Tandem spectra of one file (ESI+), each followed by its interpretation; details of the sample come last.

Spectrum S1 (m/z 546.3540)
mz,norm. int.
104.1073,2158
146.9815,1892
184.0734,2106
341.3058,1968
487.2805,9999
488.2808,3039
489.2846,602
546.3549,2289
Tentatively the lipid LPC 18:0 (C26H54NO7P, [M+Na]+). Estimated probability 0.54. Retention time: 7.6 min.
Annotated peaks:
- 104.1073 = C5H14NO+
- 146.9815 = C2H5NaO4P+
- 341.3058 = C21H41O3+
- 487.2805 = C23H45NaO7P+ (C3H9N lost)
- 546.3549 = C26H54NNaO7P+ precursor

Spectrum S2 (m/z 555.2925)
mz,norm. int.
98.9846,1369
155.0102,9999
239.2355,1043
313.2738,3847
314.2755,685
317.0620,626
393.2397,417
Probably LPI 16:0, C25H49O12P, as [M+H-H2O]+. Estimated probability 0.82. Retention time: 6.7 min.
Annotated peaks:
- 98.9846 = H4O4P+
- 155.0102 = C3H8O5P+
- 313.2738 = C19H37O3+
- 317.0620 = C9H18O10P+
- 393.2397 = C19H38O6P+

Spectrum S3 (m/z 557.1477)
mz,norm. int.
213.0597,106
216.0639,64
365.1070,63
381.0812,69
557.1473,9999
Likely formula C19H34O16 ([M+K]+, ion C19H34KO16+). Likely class: Organooxygen compounds. This ion alone may not settle the call. Estimated probability 0.85. Retention time: 0.3 min.
Annotated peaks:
- 213.0597 = C6H13O8+
- 216.0639 = C9H12O6+•
- 365.1070 = C14H21O11+
- 381.0812 = C12H22KO11+
- 557.1473 = C19H34KO16+ precursor

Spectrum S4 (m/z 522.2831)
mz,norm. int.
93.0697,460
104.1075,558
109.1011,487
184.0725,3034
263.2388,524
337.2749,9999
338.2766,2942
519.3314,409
Tentatively the lipid LPS 18:2 (C24H44NO9P, [M+H]+). Estimated probability 0.57. Retention time: 6.6 min.
Annotated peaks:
- 93.0697 = C7H9+
- 104.1075 = C5H14NO+
- 109.1011 = C8H13+
- 184.0725 = C5H15NO4P+
- 337.2749 = C21H37O3+

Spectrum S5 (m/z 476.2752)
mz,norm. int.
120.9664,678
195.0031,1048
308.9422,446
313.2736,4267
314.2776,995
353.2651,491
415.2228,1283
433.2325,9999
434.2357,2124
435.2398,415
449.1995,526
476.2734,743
Tentatively the lipid LPE 16:0 (C21H44NO7P, [M+Na]+). Estimated probability 0.60. Retention time: 7.0 min.
Annotated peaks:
- 195.0031 = C3H9NaO6P+
- 313.2736 = C19H37O3+
- 353.2651 = C19H38NaO4+
- 415.2228 = C19H37NaO6P+ (C2H7NO lost)
- 433.2325 = C19H39NaO7P+ (C2H5N lost)
- 476.2734 = C21H44NNaO7P+ precursor

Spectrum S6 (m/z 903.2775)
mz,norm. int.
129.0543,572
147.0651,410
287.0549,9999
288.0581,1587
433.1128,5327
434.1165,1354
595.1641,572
[M+H]+ of C39H50O24; a weak lead is CC1OC(OCC2OC(OC3C(Oc4c(-c5ccc(O)cc5)oc5cc(OC6OC(C)C(O)C(O)C6O)cc(O)c5c4=O)OC(CO)C(O)C3O)C(O)C(O)C2O)C(O)C(O)C1O or something close to it. Estimated probability 0.53. Retention time: 3.4 min.
Annotated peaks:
- 129.0543 = C6H9O3+
- 147.0651 = C6H11O4+
- 287.0549 = C15H11O6+
- 433.1128 = C21H21O10+
- 595.1641 = C27H31O15+
Structure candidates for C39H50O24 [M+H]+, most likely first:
- CC1OC(Oc2c(-c3ccc(O)cc3)oc3cc(OC4OC(C)C(O)C(O)C4OC4OC(CO)C(O)C(O)C4OC4OC(CO)C(O)C(O)C4O)cc(O)c3c2=O)C(O)C(O)C1O: 0.13
- CC1OC(OCC2OC(OC3C(Oc4c(-c5ccc(O)cc5)oc5cc(OC6OC(C)C(O)C(O)C6O)cc(O)c5c4=O)OC(CO)C(O)C3O)C(O)C(O)C2O)C(O)C(O)C1O: 0.08
- CC1OC(OC2C(O)C(C)OC(Oc3cc(O)c4c(=O)c(OC5OC(COC6OC(CO)C(O)C(O)C6O)C(O)C(O)C5O)c(-c5ccc(O)cc5)oc4c3)C2O)C(O)C(O)C1O: 0.07
- CC1OC(Oc2cc(O)c3c(=O)c(OC4OC(C)C(OC5OC(CO)C(O)C(O)C5O)C(O)C4O)c(-c4ccc(O)cc4)oc3c2)C(O)C(O)C1OC1OC(CO)C(O)C(O)C1O: 0.04
- something else: 0.68

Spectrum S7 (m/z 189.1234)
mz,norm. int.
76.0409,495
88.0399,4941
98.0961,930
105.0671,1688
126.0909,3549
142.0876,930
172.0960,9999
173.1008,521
Ion formula C8H17N2O3+; adduct and structure open. A better scan would help confirm this. Retention time: 0.5 min.

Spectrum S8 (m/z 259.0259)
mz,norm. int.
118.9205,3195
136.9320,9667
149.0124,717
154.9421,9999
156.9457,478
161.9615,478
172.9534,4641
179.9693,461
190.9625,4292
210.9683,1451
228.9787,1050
Reads as inorganic or metal-containing ion. Estimated probability 0.65. Retention time: 6.7 min.

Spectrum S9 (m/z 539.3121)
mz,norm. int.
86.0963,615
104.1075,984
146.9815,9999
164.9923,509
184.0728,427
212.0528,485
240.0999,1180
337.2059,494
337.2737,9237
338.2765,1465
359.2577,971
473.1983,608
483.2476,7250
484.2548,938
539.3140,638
By mass alone: 104.1075 C5H14NO+, 86.0963 C5H12N+. Retention time: 6.7 min.

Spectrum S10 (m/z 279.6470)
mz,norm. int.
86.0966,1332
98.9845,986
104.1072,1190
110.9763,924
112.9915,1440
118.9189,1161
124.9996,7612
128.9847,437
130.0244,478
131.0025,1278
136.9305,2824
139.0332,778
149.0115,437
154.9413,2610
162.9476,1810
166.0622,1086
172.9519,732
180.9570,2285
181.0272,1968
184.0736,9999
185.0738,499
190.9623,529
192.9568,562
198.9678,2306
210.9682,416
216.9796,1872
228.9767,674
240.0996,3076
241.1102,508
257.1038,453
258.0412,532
Unassigned. Retention time: 6.7 min.

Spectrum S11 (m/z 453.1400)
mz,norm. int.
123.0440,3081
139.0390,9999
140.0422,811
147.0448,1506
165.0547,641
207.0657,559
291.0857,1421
[M+H]+ of C21H24O11; a weak lead is Catechin 7-O-glucopyranoside, OCC1OC(Oc2cc(O)c3c(c2)OC(c2ccc(O)c(O)c2)C(O)C3)C(O)C(O)C1O or something close to it. Estimated probability 0.50. Retention time: 1.3 min.
Annotated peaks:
- 123.0440 = C7H7O2+
- 139.0390 = C7H7O3+
- 147.0448 = C9H7O2+
- 165.0547 = C9H9O3+
- 207.0657 = C11H11O4+
- 291.0857 = C15H15O6+
Structure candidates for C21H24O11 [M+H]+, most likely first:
- Catechin 7-O-glucopyranoside, OCC1OC(Oc2cc(O)c3c(c2)OC(c2ccc(O)c(O)c2)C(O)C3)C(O)C(O)C1O: 0.50
- Catechin-5-O-glucoside, OCC1OC(Oc2cc(O)cc3c2CC(O)C(c2ccc(O)c(O)c2)O3)C(O)C(O)C1O: 0.17
- Catechin 4'-O-glucopyranoside, OCC1OC(Oc2ccc(C3Oc4cc(O)cc(O)c4CC3O)cc2O)C(O)C(O)C1O: 0.07
- Catechin 3'-glucoside, OCC1OC(Oc2cc(C3Oc4cc(O)cc(O)c4CC3O)ccc2O)C(O)C(O)C1O: 0.05
- something else: 0.21

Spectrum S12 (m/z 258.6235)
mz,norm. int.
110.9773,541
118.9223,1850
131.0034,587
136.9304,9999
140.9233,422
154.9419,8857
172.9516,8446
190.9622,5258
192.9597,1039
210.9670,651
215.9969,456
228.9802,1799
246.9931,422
Reads as inorganic or metal-containing ion. Estimated probability 0.80. Retention time: 6.7 min.

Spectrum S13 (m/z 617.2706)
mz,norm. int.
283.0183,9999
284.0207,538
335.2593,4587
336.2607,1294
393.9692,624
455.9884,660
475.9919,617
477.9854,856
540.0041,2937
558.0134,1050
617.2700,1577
Likely formula C27H47O12P ([M+Na]+, ion C27H47NaO12P+). Estimated probability 0.98. Retention time: 6.2 min.
Annotated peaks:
- 283.0183 = C6H13NaO9P+
- 335.2593 = C21H35O3+
- 617.2700 = C27H47NaO12P+ precursor

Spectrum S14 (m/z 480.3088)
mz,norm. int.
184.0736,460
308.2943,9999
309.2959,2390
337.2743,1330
Likely formula C23H46NO7P ([M+H]+, ion C23H47NO7P+). Estimated probability 0.81. Retention time: 6.9 min.
Annotated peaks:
- 184.0736 = C5H15NO4P+
- 308.2943 = C20H38NO+
- 337.2743 = C21H37O3+
Structure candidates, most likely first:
- GP-NAE 18:1, CCCCCCCCC=CCCCCCCCC(=O)NCCOP(=O)(O)OCC(O)CO as [M+H]+: 0.42
- CCCCCC=CCC=CCCCCCCCC(=O)OCC(O)COP(=O)(O)OCC as [M+NH4]+: 0.04
- CCCCCCCCC=CCCCCCCCC(=O)C(CN)OP(=O)(O)OCC(O)CO as [M+H]+: 0.04
- something else: 0.50

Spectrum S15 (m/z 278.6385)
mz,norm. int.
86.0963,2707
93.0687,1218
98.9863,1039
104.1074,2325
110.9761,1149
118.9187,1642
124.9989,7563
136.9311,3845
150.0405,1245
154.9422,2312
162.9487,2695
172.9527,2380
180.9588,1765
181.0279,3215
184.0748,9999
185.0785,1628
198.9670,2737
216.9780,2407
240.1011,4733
Unassigned. Retention time: 6.4 min.

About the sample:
Source given for the study: food metagenome
Instrument: maXis
Extract: ethanol
Material: Lentils_dry_cooked_NS_as_to_fat_added_in_cooking
Method: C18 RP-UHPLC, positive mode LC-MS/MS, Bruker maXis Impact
Food description: green lentils uncooked
Data set: GFOP - Food - Plate22 grain complex
MassIVE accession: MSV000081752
